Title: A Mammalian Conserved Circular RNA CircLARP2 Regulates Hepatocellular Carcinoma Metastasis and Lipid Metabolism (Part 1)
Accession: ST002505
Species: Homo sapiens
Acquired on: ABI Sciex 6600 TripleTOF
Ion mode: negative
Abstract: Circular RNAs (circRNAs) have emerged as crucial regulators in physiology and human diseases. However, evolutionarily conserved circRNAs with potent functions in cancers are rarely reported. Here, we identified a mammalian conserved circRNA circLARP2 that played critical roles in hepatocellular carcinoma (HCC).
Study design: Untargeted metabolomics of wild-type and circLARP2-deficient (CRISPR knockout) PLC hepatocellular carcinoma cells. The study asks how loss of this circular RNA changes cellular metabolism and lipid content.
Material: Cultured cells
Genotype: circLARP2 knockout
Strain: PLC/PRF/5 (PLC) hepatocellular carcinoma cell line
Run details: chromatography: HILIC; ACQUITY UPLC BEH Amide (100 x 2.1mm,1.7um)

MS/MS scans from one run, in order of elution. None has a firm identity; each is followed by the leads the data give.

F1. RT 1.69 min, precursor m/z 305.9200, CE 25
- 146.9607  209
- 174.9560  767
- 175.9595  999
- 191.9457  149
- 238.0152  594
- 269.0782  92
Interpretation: Likely inorganic or metal-containing ion.

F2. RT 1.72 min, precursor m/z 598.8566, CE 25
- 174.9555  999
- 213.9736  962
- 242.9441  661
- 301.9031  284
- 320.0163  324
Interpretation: Likely inorganic or metal-containing ion.

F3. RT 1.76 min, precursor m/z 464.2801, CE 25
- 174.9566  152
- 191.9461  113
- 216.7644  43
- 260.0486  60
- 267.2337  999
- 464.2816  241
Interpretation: Formula candidates: C22H43NO7P- (score 0.42, explains 46%).

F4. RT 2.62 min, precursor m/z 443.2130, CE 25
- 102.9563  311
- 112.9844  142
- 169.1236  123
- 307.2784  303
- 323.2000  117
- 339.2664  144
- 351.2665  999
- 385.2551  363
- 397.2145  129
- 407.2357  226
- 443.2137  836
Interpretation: Losses from the precursor: HCl to 407.2357.

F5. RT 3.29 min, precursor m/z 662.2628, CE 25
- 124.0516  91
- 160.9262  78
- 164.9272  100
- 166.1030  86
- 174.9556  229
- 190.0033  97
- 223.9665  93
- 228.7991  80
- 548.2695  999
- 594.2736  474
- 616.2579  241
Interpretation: Losses from the precursor: CH2O2 to 616.2579.

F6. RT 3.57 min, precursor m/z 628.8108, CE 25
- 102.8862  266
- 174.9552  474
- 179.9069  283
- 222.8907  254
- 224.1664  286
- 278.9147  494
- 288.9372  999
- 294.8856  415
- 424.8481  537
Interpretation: Likely inorganic or metal-containing ion.

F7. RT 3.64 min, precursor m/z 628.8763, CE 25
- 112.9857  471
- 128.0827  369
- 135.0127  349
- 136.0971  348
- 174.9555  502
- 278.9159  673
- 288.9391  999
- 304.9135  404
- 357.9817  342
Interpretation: Likely inorganic or metal-containing ion.

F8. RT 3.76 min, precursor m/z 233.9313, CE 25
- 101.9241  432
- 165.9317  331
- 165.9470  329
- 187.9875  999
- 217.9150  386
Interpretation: Likely inorganic or metal-containing ion.
